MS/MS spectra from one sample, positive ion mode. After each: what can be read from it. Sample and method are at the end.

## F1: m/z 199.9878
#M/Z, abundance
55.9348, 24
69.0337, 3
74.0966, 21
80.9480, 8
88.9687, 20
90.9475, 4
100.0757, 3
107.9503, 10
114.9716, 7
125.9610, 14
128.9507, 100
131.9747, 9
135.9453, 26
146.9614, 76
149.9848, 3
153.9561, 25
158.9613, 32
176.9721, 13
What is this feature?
Reads as inorganic or metal-containing ion. Elutes at 2.8 min.

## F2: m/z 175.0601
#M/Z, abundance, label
55.0549, 28, C4H7+ loss of C3H4O5
57.0340, 21, C3H5O+ loss of C4H6O4
61.0289, 16, C2H5O2+ loss of C5H6O3
69.0338, 100, C4H5O+ loss of C3H6O4
74.9313, 15, 
81.0335, 14, C5H5O+ loss of C2H6O4
83.0493, 65, C5H7O+ loss of C2H4O4
85.0286, 33, C4H5O2+ loss of C3H6O3
87.0441, 53, C4H7O2+ loss of C3H4O3
92.9004, 25, 
99.0441, 27, C5H7O2+ loss of C2H4O3
103.0390, 8, C4H7O3+ loss of C3H4O2
111.0442, 46, C6H7O2+ loss of CH2O2 + H2O
129.0545, 33, C6H9O3+ loss of CH2O2
133.9272, 24, 
147.0652, 49, C6H11O4+ loss of CO
151.9376, 87, 
175.0605, 18, C7H11O5+ (precursor)
Annotation?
Ion C7H11O5+, likely [M+H]+ of C7H10O5; structure open. Elutes at 2.6 min.
Candidates, with the chance of each: 41% O=COC1COC2C(O)COC12 as [M+H]+ | 6% [2-(3,4-dihydroxyoxolan-2-yl)-2-hydroxyethyl] formate, O=COCC(O)C1OCC(O)C1O as [M+H-H2O]+ | 6% 3,5,10,11-tetraoxatricyclo[6.2.1.02,6]undecan-7-ol, OC1C2COC(O2)C2OCOC12 as [M+H]+ | 47% none of these

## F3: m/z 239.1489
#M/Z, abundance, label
73.0288, 21, C3H5O2+ loss of C7H18O4
89.0599, 100, C4H9O2+ (*CCOCCO)
107.0705, 5, C4H11O3+ (*OCCOCCO)
109.9912, 5, 
133.0860, 41, C6H13O3+ (*CCOCCOCCO)
195.1229, 10, C8H19O5+ loss of C2H4O
228.9411, 5, 
Which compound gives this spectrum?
[M+H]+ of C10H22O6, probably pentaethylene glycol, OCCOCCOCCOCCOCCO. Class: Organooxygen compounds. Elutes at 2.6 min.
Candidates for C10H22O6 [M+H]+, with the chance of each: 87% pentaethylene glycol, OCCOCCOCCOCCOCCO | 13% none of these

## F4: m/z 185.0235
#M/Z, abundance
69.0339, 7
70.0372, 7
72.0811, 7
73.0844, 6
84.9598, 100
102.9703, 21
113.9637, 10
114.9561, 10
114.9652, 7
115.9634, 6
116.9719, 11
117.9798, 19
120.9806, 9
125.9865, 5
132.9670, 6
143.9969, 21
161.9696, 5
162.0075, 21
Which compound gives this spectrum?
Reads as calcium adduct ion (CaC5H9N2O3+). Elutes at 2.6 min.

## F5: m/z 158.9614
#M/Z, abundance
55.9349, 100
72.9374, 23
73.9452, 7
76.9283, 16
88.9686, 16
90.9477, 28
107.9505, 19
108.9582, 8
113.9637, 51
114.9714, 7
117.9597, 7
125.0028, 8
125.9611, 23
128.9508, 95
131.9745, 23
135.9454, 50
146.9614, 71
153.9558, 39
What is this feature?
Reads as inorganic or metal-containing ion. Elutes at 2.7 min.

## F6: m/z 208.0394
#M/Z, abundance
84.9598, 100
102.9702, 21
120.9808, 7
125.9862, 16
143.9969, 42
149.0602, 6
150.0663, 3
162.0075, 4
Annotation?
Reads as calcium adduct ion (CaC7H10N3O2+). Elutes at 2.7 min.

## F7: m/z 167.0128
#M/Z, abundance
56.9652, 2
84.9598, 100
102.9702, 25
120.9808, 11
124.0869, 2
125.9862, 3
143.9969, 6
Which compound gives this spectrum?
Reads as inorganic or metal-containing ion. Elutes at 2.7 min.

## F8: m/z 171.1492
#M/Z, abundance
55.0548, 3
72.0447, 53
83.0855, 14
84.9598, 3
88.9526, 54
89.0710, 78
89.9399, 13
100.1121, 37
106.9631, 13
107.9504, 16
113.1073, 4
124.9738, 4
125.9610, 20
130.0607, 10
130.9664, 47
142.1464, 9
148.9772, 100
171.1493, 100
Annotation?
Ion C9H19N2O+, likely [M+H]+ of C9H18N2O; structure open. Elutes at 2.6 min.

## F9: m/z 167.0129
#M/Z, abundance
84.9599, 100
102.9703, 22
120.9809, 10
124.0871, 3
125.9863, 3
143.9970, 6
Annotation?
Reads as inorganic or metal-containing ion. Elutes at 2.9 min.

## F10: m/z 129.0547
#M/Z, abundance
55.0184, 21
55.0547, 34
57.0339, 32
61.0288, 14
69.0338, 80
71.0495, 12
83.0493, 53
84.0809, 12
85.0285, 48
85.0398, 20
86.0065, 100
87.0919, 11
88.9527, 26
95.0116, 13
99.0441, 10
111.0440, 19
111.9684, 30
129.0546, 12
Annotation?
Mass differences fit H2O to 111.0440, CH2O2 to 83.0493, C2H4O2 to 69.0338, C2H2O3 to 55.0547. Fragments with one fitting formula: 111.0440 C6H7O2+, 99.0441 C5H7O2+, 85.0398 C3H5N2O+, 85.0285 C4H5O2+, 83.0493 C5H7O+, 71.0495 C4H7O+, 69.0338 C4H5O+, 61.0288 C2H5O2+, 57.0339 C3H5O+, 55.0547 C4H7+, 55.0184 C3H3O+. Elutes at 2.6 min.

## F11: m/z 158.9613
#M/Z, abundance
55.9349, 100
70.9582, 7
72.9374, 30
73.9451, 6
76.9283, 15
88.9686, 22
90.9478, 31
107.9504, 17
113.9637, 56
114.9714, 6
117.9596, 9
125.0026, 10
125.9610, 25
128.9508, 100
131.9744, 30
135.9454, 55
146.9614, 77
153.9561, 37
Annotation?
Reads as inorganic or metal-containing ion. Elutes at 2.5 min.

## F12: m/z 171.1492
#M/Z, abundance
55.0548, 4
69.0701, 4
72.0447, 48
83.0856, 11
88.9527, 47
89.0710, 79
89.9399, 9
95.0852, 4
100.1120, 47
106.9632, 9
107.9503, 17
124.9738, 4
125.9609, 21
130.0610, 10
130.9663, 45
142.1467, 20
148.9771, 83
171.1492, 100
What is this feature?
Ion C9H19N2O+, likely [M+H]+ of C9H18N2O; structure open. Elutes at 2.7 min.

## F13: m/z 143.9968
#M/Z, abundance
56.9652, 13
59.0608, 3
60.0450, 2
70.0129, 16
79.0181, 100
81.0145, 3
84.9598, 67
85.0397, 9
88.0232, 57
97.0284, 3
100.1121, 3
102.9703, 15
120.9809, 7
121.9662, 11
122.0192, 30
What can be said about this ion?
Fragments with one fitting formula: 79.0181 C5H3O+. Elutes at 2.5 min.

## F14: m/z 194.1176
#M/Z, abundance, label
58.0656, 16, C3H8N+ loss of C8H8O2
89.0599, 4, 
107.0491, 3, C7H7O+ loss of C4H9NO
135.0441, 50, C8H7O2+ loss of C3H9N
136.0475, 2, 
194.1177, 100, C11H16NO2+ (precursor)
What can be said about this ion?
Ion C11H16NO2+, likely [M]+ of C11H16NO2; structure open. Elutes at 2.5 min.
Candidates for C11H16NO2 [M]+, with the chance of each: 57% (4-carboxyphenyl)methyl-trimethylazanium, C[N+](C)(C)Cc1ccc(C(=O)O)cc1 | 6% (3-carboxyphenyl)methyl-trimethylazanium, C[N+](C)(C)Cc1cccc(C(=O)O)c1 | 37% none of these

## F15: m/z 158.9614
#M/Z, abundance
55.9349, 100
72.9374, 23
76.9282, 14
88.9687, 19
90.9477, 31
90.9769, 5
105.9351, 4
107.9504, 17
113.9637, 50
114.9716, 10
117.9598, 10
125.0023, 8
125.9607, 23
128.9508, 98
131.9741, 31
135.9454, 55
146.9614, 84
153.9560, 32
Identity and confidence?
Reads as inorganic or metal-containing ion. Elutes at 2.9 min.

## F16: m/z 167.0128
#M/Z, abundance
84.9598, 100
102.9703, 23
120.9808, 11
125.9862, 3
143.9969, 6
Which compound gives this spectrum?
Reads as inorganic or metal-containing ion. Elutes at 2.5 min.

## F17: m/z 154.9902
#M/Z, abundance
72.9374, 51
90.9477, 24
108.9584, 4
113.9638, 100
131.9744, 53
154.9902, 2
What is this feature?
Reads as inorganic or metal-containing ion. Elutes at 2.8 min.

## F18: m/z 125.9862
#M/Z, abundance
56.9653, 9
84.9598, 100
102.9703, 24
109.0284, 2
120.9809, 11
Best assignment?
Reads as calcium adduct ion (CaC3H4NO2+). Elutes at 2.7 min.

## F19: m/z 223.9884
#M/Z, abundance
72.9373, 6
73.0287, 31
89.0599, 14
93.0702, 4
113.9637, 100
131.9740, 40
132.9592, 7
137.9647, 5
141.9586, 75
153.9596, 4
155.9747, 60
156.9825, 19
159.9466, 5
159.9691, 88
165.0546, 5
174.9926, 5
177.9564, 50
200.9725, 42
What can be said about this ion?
Reads as inorganic or metal-containing ion. Elutes at 2.7 min.

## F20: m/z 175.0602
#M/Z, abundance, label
55.0547, 16, C4H7+ loss of C3H4O5
57.0340, 24, C3H5O+ loss of C4H6O4
61.0289, 14, C2H5O2+ loss of C5H6O3
69.0339, 100, C4H5O+ loss of C3H6O4
74.9312, 17, 
81.0336, 21, C5H5O+ loss of C2H6O4
83.0493, 67, C5H7O+ loss of C2H4O4
85.0285, 35, C4H5O2+ loss of C3H6O3
87.0441, 41, C4H7O2+ loss of C3H4O3
92.9005, 22, 
99.0442, 10, C5H7O2+ loss of C2H4O3
103.0390, 20, C4H7O3+ loss of C3H4O2
111.0441, 33, C6H7O2+ loss of CH2O2 + H2O
129.0546, 31, C6H9O3+ loss of CH2O2
133.9278, 20, 
147.0656, 45, C6H11O4+ loss of CO
151.9378, 71, 
175.0602, 18, C7H11O5+ (precursor)
Annotation?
Ion C7H11O5+, likely [M+H]+ of C7H10O5; structure open. Elutes at 2.9 min.
Candidates, with the chance of each: 41% O=COC1COC2C(O)COC12 as [M+H]+ | 6% [2-(3,4-dihydroxyoxolan-2-yl)-2-hydroxyethyl] formate, O=COCC(O)C1OCC(O)C1O as [M+H-H2O]+ | 6% 3,5,10,11-tetraoxatricyclo[6.2.1.02,6]undecan-7-ol, OC1C2COC(O2)C2OCOC12 as [M+H]+ | 47% none of these

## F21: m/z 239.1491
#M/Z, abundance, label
73.0288, 6, C3H5O2+ loss of C7H18O4
87.0442, 4, C4H7O2+ loss of C6H16O4
89.0598, 100, C4H9O2+ (*CCOCCO)
133.0861, 50, C6H13O3+ (*CCOCCOCCO)
177.1129, 7, C8H17O4+ (*CCOCCOCCOCCO)
195.1231, 17, C8H19O5+ loss of C2H4O
What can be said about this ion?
[M+H]+ of C10H22O6, probably pentaethylene glycol, OCCOCCOCCOCCOCCO. Class: Organooxygen compounds. Elutes at 2.9 min.
Candidates for C10H22O6 [M+H]+, with the chance of each: 87% pentaethylene glycol, OCCOCCOCCOCCOCCO | 13% none of these

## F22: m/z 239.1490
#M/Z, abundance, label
55.0387, 5, 
73.0289, 5, C3H5O2+ loss of C7H18O4
89.0598, 100, C4H9O2+ (*CCOCCO)
112.0205, 4, 
133.0861, 40, C6H13O3+ (*CCOCCOCCO)
179.1079, 4, 
195.1234, 17, C8H19O5+ loss of C2H4O
Annotation?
[M+H]+ of C10H22O6, probably pentaethylene glycol, OCCOCCOCCOCCOCCO. Class: Organooxygen compounds. Elutes at 2.7 min.
Candidates for C10H22O6 [M+H]+, with the chance of each: 89% pentaethylene glycol, OCCOCCOCCOCCOCCO | 11% none of these

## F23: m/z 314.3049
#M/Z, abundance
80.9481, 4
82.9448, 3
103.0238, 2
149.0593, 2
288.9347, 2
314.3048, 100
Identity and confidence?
Ion formula probably C19H40NO2+. Elutes at 2.9 min.

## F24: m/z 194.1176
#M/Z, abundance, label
58.0656, 17, C3H8N+ loss of C8H8O2
89.0597, 3, 
107.0489, 2, C7H7O+ loss of C4H9NO
135.0441, 55, C8H7O2+ loss of C3H9N
136.0473, 2, 
194.1176, 100, C11H16NO2+ (precursor)
Identity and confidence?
Ion C11H16NO2+, likely [M]+ of C11H16NO2; structure open. Elutes at 2.7 min.
Candidates for C11H16NO2 [M]+, with the chance of each: 57% (4-carboxyphenyl)methyl-trimethylazanium, C[N+](C)(C)Cc1ccc(C(=O)O)cc1 | 6% (3-carboxyphenyl)methyl-trimethylazanium, C[N+](C)(C)Cc1cccc(C(=O)O)c1 | 37% none of these

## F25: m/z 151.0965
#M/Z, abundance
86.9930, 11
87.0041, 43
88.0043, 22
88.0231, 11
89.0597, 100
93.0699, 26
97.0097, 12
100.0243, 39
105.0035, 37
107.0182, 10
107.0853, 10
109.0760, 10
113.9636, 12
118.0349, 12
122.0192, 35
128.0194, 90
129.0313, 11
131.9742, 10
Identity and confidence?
Tentatively Triethylene glycol, OCCOCCOCCO (C6H14O4, [M+H]+). Much of the strong signal is not assigned to this ion. Elutes at 2.7 min.

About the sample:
Source given for the study: environmental samples
MS platform: Q Exactive
Preparation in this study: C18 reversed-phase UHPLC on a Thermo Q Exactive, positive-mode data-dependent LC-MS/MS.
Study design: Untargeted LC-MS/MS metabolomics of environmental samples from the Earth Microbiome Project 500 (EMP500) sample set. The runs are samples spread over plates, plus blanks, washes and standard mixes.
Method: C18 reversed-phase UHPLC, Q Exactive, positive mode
Study: EMP 500 Metabolomics
Accession: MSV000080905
